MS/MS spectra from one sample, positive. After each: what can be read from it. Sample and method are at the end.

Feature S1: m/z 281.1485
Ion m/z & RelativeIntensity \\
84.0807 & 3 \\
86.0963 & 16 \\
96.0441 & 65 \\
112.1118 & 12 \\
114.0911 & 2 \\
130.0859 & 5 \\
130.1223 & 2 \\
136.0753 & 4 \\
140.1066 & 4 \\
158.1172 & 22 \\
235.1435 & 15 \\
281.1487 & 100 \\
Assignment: [M+H]+ of C14H20N2O4; a weak lead is 4-methyl-2-(2-pyridin-3-yloxypropanoylamino)pentanoic acid, CC(C)CC(NC(=O)C(C)Oc1cccnc1)C(=O)O or something close to it. Estimated probability 0.51. Retention 1.7 min.
Possible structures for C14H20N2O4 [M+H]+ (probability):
- 0.42 4-methyl-2-(2-pyridin-3-yloxypropanoylamino)pentanoic acid, CC(C)CC(NC(=O)C(C)Oc1cccnc1)C(=O)O
- 0.31 3-methyl-2-(2-pyridin-3-yloxypropanoylamino)pentanoic acid, CCC(C)C(NC(=O)C(C)Oc1cccnc1)C(=O)O
- 0.27 not listed
Fragment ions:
- 84.0807 C5H10N+
- 86.0963 C5H12N+
- 96.0441 C5H6NO+
- 112.1118 C7H14N+
- 130.0859 C6H12NO2+
- 136.0753 C8H10NO+
- 140.1066 C8H14NO+
- 158.1172 C8H16NO2+
- 235.1435 C13H19N2O2+
- 281.1487 C14H21N2O4+ precursor

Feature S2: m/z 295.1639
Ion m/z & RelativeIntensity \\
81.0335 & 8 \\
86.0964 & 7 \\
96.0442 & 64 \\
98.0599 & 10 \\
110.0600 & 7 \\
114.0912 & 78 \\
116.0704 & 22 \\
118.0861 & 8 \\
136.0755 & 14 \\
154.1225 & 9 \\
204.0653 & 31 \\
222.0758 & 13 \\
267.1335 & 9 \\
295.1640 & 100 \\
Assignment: Mass differences fit C2H4 to 267.1335. Ranked ion formulas (unconfirmed): C15H23N2O4+ (86% of fragment height). The first would be C15H22N2O4 as [M+H]+. Assuming C15H23N2O4+: peaks explained: 267.1335 C13H19N2O4+, 222.0758 C11H12NO4+, 154.1225 C9H16NO+, 136.0755 C8H10NO+, 118.0861 C5H12NO2+, 116.0704 C5H10NO2+, 114.0912 C6H12NO+, 110.0600 C6H8NO+, 98.0599 C5H8NO+, 96.0442 C5H6NO+, 86.0964 C5H12N+, 81.0335 C5H5O+. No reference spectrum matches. Retention 1.7 min.

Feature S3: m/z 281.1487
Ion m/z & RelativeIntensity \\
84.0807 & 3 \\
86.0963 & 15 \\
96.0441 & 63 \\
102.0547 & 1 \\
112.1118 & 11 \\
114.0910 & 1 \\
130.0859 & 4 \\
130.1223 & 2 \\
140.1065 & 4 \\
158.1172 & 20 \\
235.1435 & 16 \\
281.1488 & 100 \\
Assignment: [M+H]+ of C14H20N2O4; a weak lead is 4-methyl-2-(2-pyridin-3-yloxypropanoylamino)pentanoic acid, CC(C)CC(NC(=O)C(C)Oc1cccnc1)C(=O)O or something close to it. Likely class: Carboxylic acids and derivatives. Estimated probability 0.51. Retention 1.8 min.
Possible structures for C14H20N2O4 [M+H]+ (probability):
- 0.42 4-methyl-2-(2-pyridin-3-yloxypropanoylamino)pentanoic acid, CC(C)CC(NC(=O)C(C)Oc1cccnc1)C(=O)O
- 0.31 3-methyl-2-(2-pyridin-3-yloxypropanoylamino)pentanoic acid, CCC(C)C(NC(=O)C(C)Oc1cccnc1)C(=O)O
- 0.27 not listed
Fragment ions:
- 84.0807 C5H10N+
- 86.0963 C5H12N+
- 96.0441 C5H6NO+
- 112.1118 C7H14N+
- 130.0859 C6H12NO2+
- 140.1065 C8H14NO+
- 158.1172 C8H16NO2+
- 235.1435 C13H19N2O2+
- 281.1488 C14H21N2O4+ precursor

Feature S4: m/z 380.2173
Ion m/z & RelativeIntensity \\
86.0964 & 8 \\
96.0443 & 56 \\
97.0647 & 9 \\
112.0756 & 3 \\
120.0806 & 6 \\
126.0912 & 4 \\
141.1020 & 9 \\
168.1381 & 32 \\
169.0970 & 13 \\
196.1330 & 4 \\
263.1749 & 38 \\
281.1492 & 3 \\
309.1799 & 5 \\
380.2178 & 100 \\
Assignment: Tentative composition C19H30N3O5+. Estimated probability 0.51. Retention 2.0 min.
Fragment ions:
- 86.0964 C5H12N+
- 96.0443 C5H6NO+
- 97.0647 C6H9O+
- 112.0756 C6H10NO+
- 120.0806 C8H10N+
- 126.0912 C7H12NO+
- 141.1020 C7H13N2O+
- 168.1381 C10H18NO+
- 169.0970 C8H13N2O2+
- 196.1330 C11H18NO2+
- 263.1749 C15H23N2O2+
- 281.1492 C14H21N2O4+
- 309.1799 C16H25N2O4+
- 380.2178 C19H30N3O5+ precursor

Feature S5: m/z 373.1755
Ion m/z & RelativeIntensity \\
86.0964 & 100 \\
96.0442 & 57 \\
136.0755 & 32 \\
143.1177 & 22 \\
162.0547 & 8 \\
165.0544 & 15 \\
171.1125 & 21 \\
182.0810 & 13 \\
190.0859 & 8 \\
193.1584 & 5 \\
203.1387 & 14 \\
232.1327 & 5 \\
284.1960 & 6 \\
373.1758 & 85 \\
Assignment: Ranked ion formulas (unconfirmed): C20H25N2O5+ (94% of fragment height). The first would be C20H24N2O5 as [M+H]+. Assuming C20H25N2O5+: peaks explained: 232.1327 C14H18NO2+, 203.1387 C9H19N2O3+, 193.1584 C13H21O+, 190.0859 C11H12NO2+, 182.0810 C9H12NO3+, 171.1125 C8H15N2O2+, 165.0544 C9H9O3+, 162.0547 C9H8NO2+, 143.1177 C7H15N2O+, 136.0755 C8H10NO+, 96.0442 C5H6NO+, 86.0964 C5H12N+. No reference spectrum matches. Retention 2.0 min.

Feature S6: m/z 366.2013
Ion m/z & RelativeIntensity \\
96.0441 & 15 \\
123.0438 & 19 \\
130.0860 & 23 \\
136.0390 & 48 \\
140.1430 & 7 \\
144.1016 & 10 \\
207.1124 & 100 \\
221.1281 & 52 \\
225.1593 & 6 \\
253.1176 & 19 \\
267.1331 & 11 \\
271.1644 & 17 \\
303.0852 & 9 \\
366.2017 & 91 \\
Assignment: Tentative composition C18H28N3O5+. Estimated probability 0.53. Retention 2.0 min.
Fragment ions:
- 96.0441 C5H6NO+
- 123.0438 C7H7O2+
- 130.0860 C6H12NO2+
- 136.0390 C7H6NO2+
- 140.1430 C9H18N+
- 144.1016 C7H14NO2+
- 207.1124 C11H15N2O2+
- 221.1281 C12H17N2O2+
- 225.1593 C12H21N2O2+
- 253.1176 C12H17N2O4+
- 267.1331 C13H19N2O4+
- 271.1644 C13H23N2O4+
- 366.2017 C18H28N3O5+ precursor

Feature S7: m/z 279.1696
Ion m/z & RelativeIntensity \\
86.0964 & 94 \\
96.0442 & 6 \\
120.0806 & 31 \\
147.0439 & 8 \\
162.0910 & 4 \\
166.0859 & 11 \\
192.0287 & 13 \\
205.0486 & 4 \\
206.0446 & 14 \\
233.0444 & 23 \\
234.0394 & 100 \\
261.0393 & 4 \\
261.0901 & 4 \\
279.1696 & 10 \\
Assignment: Composition C15H23N2O3+; not identified further. Retention 2.1 min.

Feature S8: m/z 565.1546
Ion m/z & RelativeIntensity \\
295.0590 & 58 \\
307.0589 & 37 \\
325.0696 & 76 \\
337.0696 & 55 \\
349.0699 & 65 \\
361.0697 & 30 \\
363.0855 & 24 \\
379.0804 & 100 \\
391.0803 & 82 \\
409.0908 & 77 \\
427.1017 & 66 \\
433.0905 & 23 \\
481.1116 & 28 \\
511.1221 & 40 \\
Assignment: Composition C26H29O14+; not identified further. Estimated probability 1.00. Retention 2.1 min.
Fragment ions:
- 295.0590 C17H11O5+
- 307.0589 C18H11O5+
- 325.0696 C18H13O6+
- 337.0696 C19H13O6+
- 427.1017 C22H19O9+
- 433.0905 C24H17O8+
- 481.1116 C25H21O10+
- 511.1221 C26H23O11+

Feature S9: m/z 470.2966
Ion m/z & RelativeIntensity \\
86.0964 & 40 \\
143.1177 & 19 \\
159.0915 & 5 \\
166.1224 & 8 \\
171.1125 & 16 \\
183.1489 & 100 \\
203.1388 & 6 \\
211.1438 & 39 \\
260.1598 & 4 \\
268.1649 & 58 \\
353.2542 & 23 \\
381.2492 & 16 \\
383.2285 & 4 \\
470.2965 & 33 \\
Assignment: [M+H]+ of C22H39N5O6; a weak lead is CC(C)CC(NC(=O)CNC(=O)C(CC(C)C)NC(=O)C1CCCN1)C(=O)NC(C)C(=O)O or something close to it. Estimated probability 0.51. Retention 2.2 min.
Possible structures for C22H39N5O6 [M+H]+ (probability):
- 0.31 CC(C)CC(NC(=O)CNC(=O)C(CC(C)C)NC(=O)C1CCCN1)C(=O)NC(C)C(=O)O
- 0.03 CCC(C)C(NC(=O)CNC(=O)C(CC(C)C)NC(=O)C1CCCN1)C(=O)NC(C)C(=O)O (in silico)
- 0.66 not listed
Fragment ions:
- 86.0964 C5H12N+
- 143.1177 C7H15N2O+
- 159.0915 C10H11N2+
- 166.1224 C10H16NO+
- 171.1125 C8H15N2O2+
- 183.1489 C10H19N2O+
- 203.1388 C9H19N2O3+
- 211.1438 C11H19N2O2+
- 260.1598 C11H22N3O4+
- 268.1649 C13H22N3O3+
- 353.2542 C18H33N4O3+
- 381.2492 C19H33N4O4+
- 383.2285 C18H31N4O5+
- 470.2965 C22H40N5O6+ precursor

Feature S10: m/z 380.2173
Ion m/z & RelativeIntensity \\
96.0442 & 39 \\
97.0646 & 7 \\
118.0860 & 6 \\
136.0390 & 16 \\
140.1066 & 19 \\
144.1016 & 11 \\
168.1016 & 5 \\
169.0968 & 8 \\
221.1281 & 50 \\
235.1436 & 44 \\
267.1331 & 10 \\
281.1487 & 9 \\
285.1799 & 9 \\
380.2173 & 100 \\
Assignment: Tentative composition C19H30N3O5+. A better scan would help confirm this. Estimated probability 0.75. Retention 2.3 min.
Fragment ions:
- 96.0442 C5H6NO+
- 97.0646 C6H9O+
- 118.0860 C5H12NO2+
- 136.0390 C7H6NO2+
- 140.1066 C8H14NO+
- 144.1016 C7H14NO2+
- 168.1016 C9H14NO2+
- 169.0968 C8H13N2O2+
- 221.1281 C12H17N2O2+
- 235.1436 C13H19N2O2+
- 267.1331 C13H19N2O4+
- 281.1487 C14H21N2O4+
- 285.1799 C14H25N2O4+
- 380.2173 C19H30N3O5+ precursor

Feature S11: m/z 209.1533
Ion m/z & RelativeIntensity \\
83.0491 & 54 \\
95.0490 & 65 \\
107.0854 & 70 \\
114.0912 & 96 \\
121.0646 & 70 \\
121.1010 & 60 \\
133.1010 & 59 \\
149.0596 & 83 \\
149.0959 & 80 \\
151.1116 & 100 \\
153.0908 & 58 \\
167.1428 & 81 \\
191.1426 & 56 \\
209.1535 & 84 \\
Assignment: C13H21O2+; most likely C13H20O2 as [M+H]+. No structure assigned. Estimated probability 0.82. Retention 2.3 min.
Fragment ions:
- 83.0491 C5H7O+
- 95.0490 C6H7O+
- 107.0854 C8H11+
- 121.0646 C8H9O+
- 121.1010 C9H13+
- 133.1010 C10H13+
- 149.0959 C10H13O+
- 151.1116 C10H15O+
- 153.0908 C9H13O2+
- 167.1428 C11H19O+
- 191.1426 C13H19O+
- 209.1535 C13H21O2+ precursor

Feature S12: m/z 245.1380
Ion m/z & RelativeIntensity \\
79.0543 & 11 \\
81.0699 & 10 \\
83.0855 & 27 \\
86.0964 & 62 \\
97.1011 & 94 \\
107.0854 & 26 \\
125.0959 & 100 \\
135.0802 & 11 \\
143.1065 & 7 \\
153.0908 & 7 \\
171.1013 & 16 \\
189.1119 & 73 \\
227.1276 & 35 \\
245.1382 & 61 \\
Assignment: Mass differences fit H2O to 227.1276, C6H10O5 to 83.0855. Low-mass fragments fit 171.1013 C9H15O3+, 143.1065 C8H15O2+, 125.0959 C8H13O+, 107.0854 C8H11+, 97.1011 C7H13+, 86.0964 C5H12N+, 83.0855 C6H11+, 81.0699 C6H9+, 79.0543 C6H7+. Commonly read as 86.0964 (leucine or isoleucine immonium), though other structures fit. No confident formula. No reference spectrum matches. Retention 2.4 min.

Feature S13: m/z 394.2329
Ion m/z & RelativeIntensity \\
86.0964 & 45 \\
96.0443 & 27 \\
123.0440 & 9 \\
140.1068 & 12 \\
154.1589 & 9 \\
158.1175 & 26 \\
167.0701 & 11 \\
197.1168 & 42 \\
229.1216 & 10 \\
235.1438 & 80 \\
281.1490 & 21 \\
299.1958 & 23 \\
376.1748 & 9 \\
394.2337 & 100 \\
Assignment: C20H32N3O5+; most likely C20H31N3O5 as [M+H]+. No structure assigned. Estimated probability 0.74. Retention 2.5 min.
Possible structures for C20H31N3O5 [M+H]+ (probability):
- 0.06 Val-Tyr-Ile, CCC(C)C(NC(=O)C(Cc1ccc(O)cc1)NC(=O)C(N)C(C)C)C(=O)O
- 0.05 Tyr-Val-Leu, CC(C)CC(NC(=O)C(NC(=O)C(N)Cc1ccc(O)cc1)C(C)C)C(=O)O
- 0.89 not listed
Fragment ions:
- 86.0964 C5H12N+
- 96.0443 C5H6NO+
- 123.0440 C7H7O2+
- 140.1068 C8H14NO+
- 154.1589 C10H20N+
- 158.1175 C8H16NO2+
- 167.0701 C9H11O3+
- 197.1168 C11H17O3+
- 229.1216 C15H17O2+
- 235.1438 C13H19N2O2+
- 281.1490 C14H21N2O4+
- 299.1958 C15H27N2O4+
- 394.2337 C20H32N3O5+ precursor

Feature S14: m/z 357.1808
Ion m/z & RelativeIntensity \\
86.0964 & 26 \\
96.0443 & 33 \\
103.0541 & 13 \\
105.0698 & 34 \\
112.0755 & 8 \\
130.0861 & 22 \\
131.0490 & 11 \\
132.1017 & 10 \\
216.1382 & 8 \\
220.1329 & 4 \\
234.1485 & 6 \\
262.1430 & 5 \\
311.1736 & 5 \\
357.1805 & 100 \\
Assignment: Tentative composition C20H25N2O4+. A better scan would help confirm this. Estimated probability 0.78. Retention 2.6 min.
Fragment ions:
- 86.0964 C5H12N+
- 96.0443 C5H6NO+
- 103.0541 C8H7+
- 105.0698 C8H9+
- 112.0755 C6H10NO+
- 130.0861 C6H12NO2+
- 131.0490 C9H7O+
- 132.1017 C6H14NO2+
- 216.1382 C14H18NO+
- 220.1329 C13H18NO2+
- 234.1485 C14H20NO2+
- 262.1430 C15H20NO3+
- 357.1805 C20H25N2O4+ precursor

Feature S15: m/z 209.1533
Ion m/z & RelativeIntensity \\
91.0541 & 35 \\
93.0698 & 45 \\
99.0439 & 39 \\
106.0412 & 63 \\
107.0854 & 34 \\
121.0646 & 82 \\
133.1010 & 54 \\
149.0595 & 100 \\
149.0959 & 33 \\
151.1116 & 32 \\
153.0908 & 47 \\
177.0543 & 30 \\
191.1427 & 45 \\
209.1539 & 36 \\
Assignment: C13H21O2+; most likely C13H20O2 as [M+H]+. No structure assigned. Estimated probability 0.81. Retention 2.6 min.
Possible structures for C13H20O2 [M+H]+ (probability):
- 0.10 CC(=O)C=CC12OC1(C)CCCC2(C)C
- 0.06 hydroxy-beta-ionone, CC(=O)C=CC1=C(C)CC(O)CC1(C)C
- 0.84 not listed
Fragment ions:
- 91.0541 C7H7+
- 93.0698 C7H9+
- 99.0439 C5H7O2+
- 106.0412 C7H6O+•
- 107.0854 C8H11+
- 121.0646 C8H9O+
- 133.1010 C10H13+
- 149.0959 C10H13O+
- 151.1116 C10H15O+
- 153.0908 C9H13O2+
- 191.1427 C13H19O+
- 209.1539 C13H21O2+ precursor

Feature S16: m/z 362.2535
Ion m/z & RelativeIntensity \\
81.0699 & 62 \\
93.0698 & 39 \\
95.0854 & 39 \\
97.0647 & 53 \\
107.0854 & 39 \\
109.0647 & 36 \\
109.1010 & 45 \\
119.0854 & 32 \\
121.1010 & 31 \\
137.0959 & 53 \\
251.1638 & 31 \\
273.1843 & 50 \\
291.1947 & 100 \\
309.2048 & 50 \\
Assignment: [M+NH4]+ of C18H32O6; a weak lead is delta14-9-PhytoF, CCC(O)C=CC(O)C1CC(O)C(CCCCCCCC(=O)O)O1 or something close to it. Estimated probability 0.58. Retention 2.7 min.
Possible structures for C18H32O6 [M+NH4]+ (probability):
- 0.13 delta14-10-PhytoF, CCC(O)C=CC1OC(C(O)CCCCCCCC(=O)O)CC1O
- 0.09 delta14-9-PhytoF, CCC(O)C=CC(O)C1CC(O)C(CCCCCCCC(=O)O)O1
- 0.04 delta10-13-PhytoF, CCC1OC(C(O)C=CC(O)CCCCCCCC(=O)O)CC1O
- 0.04 FA 18:2+4O, CCC(O)C1CC(O)C(C=CC(O)CCCCCCCC(=O)O)O1
- 0.70 not listed
Fragment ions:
- 81.0699 C6H9+
- 93.0698 C7H9+
- 95.0854 C7H11+
- 97.0647 C6H9O+
- 107.0854 C8H11+
- 109.0647 C7H9O+
- 109.1010 C8H13+
- 119.0854 C9H11+
- 121.1010 C9H13+
- 137.0959 C9H13O+
- 251.1638 C15H23O3+
- 273.1843 C18H25O2+
- 291.1947 C18H27O3+
- 309.2048 C18H29O4+

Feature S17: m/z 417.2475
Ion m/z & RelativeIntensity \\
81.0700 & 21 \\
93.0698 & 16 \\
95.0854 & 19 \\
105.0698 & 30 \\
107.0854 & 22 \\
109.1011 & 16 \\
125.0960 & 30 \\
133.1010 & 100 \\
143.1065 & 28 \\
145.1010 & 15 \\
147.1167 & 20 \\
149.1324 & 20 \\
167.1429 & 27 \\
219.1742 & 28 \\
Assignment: C21H37O8+; most likely C21H36O8 as [M+H]+. No structure assigned. Estimated probability 0.80. Retention 2.7 min.
Fragment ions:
- 81.0700 C6H9+
- 93.0698 C7H9+
- 95.0854 C7H11+
- 105.0698 C8H9+
- 107.0854 C8H11+
- 109.1011 C8H13+
- 125.0960 C8H13O+
- 133.1010 C10H13+
- 143.1065 C8H15O2+
- 145.1010 C11H13+
- 147.1167 C11H15+
- 149.1324 C11H17+
- 167.1429 C11H19O+
- 219.1742 C15H23O+

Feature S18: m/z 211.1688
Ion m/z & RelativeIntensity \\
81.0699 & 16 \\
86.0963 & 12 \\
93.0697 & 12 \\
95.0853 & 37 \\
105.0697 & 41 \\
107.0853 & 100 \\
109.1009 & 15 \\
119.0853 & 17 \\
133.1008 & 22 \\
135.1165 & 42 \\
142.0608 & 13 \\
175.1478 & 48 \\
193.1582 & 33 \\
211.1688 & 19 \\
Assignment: Mass differences fit H2O to 193.1582, 2 H2O to 175.1478. Low-mass fragments fit 135.1165 C10H15+, 109.1009 C8H13+, 107.0853 C8H11+, 95.0853 C7H11+, 93.0697 C7H9+, 81.0699 C6H9+. No confident formula. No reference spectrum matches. Retention 2.7 min.

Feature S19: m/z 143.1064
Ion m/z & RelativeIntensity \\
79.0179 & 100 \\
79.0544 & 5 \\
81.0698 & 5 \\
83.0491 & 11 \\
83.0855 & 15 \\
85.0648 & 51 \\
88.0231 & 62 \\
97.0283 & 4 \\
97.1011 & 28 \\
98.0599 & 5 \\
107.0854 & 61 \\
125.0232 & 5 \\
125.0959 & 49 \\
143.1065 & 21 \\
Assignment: C8H15O2+; most likely C8H14O2 as [M+H]+. No structure assigned. Estimated probability 0.81. Retention 2.8 min.
Fragment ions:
- 79.0544 C6H7+
- 81.0698 C6H9+
- 83.0491 C5H7O+
- 83.0855 C6H11+
- 85.0648 C5H9O+
- 97.1011 C7H13+
- 107.0854 C8H11+
- 125.0959 C8H13O+
- 143.1065 C8H15O2+ precursor

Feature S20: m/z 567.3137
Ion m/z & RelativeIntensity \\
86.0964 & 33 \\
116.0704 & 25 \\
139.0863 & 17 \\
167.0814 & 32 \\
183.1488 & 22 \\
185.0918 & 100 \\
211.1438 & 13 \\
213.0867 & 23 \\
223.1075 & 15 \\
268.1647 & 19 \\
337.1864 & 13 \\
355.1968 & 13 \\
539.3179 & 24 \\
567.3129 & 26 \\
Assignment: Tentative composition C26H43N6O8+. A better scan would help confirm this. Estimated probability 0.59. Retention 2.9 min.
Fragment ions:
- 86.0964 C5H12N+
- 116.0704 C5H10NO2+
- 139.0863 C7H11N2O+
- 167.0814 C8H11N2O2+
- 183.1488 C10H19N2O+
- 185.0918 C8H13N2O3+
- 211.1438 C11H19N2O2+
- 213.0867 C9H13N2O4+
- 223.1075 C11H15N2O3+
- 268.1647 C13H22N3O3+
- 337.1864 C16H25N4O4+
- 355.1968 C16H27N4O5+
- 539.3179 C25H43N6O7+
- 567.3129 C26H43N6O8+ precursor

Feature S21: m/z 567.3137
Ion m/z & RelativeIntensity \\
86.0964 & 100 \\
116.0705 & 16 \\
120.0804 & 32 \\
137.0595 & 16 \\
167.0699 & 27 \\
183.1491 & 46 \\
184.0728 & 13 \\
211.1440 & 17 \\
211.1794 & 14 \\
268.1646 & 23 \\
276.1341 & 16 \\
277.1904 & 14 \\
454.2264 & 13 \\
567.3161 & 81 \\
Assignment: Low-mass fragments fit 120.0804 C8H10N+, 116.0705 C5H10NO2+, 86.0964 C5H12N+. Commonly read as 120.0804 (phenylalanine immonium), though other structures fit. Ranked ion formulas (unconfirmed): C29H44N4NaO6+ (92% of fragment height). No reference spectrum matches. Retention 3.1 min.

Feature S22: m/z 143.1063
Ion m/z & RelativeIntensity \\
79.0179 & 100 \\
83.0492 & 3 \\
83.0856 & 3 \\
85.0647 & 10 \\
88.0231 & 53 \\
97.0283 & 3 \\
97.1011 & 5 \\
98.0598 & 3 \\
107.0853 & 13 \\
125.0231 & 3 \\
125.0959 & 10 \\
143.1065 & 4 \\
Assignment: C8H15O2+; most likely C8H14O2 as [M+H]+. No structure assigned. Much of the strong signal is not assigned to this ion. Retention 3.1 min.

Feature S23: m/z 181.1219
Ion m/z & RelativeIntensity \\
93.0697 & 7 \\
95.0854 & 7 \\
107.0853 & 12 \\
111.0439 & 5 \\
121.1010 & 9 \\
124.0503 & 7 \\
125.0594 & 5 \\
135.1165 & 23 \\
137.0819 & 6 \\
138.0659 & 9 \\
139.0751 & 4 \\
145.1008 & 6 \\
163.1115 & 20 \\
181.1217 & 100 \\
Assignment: [M+H]+ of C11H16O2; best candidate, uncertain: Dihydroactinidiolide, CC1(C)CCCC2(C)OC(=O)C=C12. Estimated probability 0.63. Retention 3.8 min.
Possible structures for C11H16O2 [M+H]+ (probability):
- 0.63 Dihydroactinidiolide, CC1(C)CCCC2(C)OC(=O)C=C12
- 0.37 not listed
Fragment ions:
- 93.0697 C7H9+
- 95.0854 C7H11+
- 107.0853 C8H11+
- 111.0439 C6H7O2+
- 121.1010 C9H13+
- 125.0594 C7H9O2+
- 135.1165 C10H15+
- 139.0751 C8H11O2+
- 145.1008 C11H13+
- 163.1115 C11H15O+
- 181.1217 C11H17O2+ precursor

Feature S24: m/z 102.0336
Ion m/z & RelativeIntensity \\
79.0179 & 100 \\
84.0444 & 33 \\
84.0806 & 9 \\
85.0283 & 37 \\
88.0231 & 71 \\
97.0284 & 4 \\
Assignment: Tentative composition C7H4N+. Another ion of the same compound would help confirm this. Much of the strong signal is not assigned to this ion. Retention 3.8 min.

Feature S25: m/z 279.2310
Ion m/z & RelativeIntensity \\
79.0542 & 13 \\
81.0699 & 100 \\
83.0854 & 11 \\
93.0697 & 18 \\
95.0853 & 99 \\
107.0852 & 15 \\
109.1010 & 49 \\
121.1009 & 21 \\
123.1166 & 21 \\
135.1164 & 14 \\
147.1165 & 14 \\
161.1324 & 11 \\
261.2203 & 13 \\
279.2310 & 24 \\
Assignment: Probably FA 18:3, C18H30O2, as [M+H]+. Estimated probability 0.83. Retention 3.9 min.
Fragment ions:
- 79.0542 C6H7+
- 81.0699 C6H9+
- 83.0854 C6H11+
- 93.0697 C7H9+
- 95.0853 C7H11+
- 107.0852 C8H11+
- 109.1010 C8H13+
- 121.1009 C9H13+
- 123.1166 C9H15+
- 135.1164 C10H15+
- 147.1165 C11H15+
- 161.1324 C12H17+
- 261.2203 C18H29O+
- 279.2310 C18H31O2+ precursor

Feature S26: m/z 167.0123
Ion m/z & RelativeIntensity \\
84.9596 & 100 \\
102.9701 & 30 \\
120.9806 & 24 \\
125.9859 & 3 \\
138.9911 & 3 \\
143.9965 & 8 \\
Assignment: Likely inorganic or metal-containing ion. Estimated probability 0.80. Retention 3.9 min.

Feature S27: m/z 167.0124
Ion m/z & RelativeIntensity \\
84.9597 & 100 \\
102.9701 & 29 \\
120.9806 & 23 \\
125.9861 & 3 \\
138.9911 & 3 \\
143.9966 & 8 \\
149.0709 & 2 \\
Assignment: Likely inorganic or metal-containing ion. Estimated probability 0.80. Retention 4.1 min.

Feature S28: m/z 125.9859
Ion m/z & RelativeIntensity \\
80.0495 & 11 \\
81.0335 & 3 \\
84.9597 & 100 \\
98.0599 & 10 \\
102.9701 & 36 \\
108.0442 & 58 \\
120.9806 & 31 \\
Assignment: Likely calcium adduct ion: CaC3H4NO2+. Estimated probability 0.65. Retention 4.1 min.

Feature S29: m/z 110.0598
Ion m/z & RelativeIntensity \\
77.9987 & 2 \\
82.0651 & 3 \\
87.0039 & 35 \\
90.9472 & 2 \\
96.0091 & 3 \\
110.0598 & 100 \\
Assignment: Tentative composition C6H8NO+. Retention 4.1 min.

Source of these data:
Acquired on: Q Exactive
Preparation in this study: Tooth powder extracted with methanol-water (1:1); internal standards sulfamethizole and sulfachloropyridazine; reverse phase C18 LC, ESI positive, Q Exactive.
Run type: standard
Method: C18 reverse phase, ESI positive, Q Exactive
Extract: methanol-water (1:1)
Material: tea stain extract
Study: phase2 1000 teeth
Tags: Teeth, Stains
